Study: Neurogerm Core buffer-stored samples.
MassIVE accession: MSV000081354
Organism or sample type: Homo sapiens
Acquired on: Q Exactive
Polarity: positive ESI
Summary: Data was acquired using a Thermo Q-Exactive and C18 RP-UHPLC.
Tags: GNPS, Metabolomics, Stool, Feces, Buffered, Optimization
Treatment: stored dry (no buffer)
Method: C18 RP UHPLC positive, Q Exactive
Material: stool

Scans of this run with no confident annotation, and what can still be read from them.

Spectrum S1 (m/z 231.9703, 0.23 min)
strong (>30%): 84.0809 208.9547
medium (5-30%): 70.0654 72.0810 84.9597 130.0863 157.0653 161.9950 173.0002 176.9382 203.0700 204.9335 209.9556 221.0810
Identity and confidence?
No confident match or formula.

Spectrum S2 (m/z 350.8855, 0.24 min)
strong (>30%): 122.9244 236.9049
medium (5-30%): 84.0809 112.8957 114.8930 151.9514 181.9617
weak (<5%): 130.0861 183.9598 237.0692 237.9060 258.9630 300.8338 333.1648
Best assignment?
Likely inorganic or metal-containing ion.

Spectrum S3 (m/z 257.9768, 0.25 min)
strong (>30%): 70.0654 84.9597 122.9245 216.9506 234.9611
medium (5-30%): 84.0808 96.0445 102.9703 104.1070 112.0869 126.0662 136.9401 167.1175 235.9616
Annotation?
Likely inorganic or metal-containing ion.
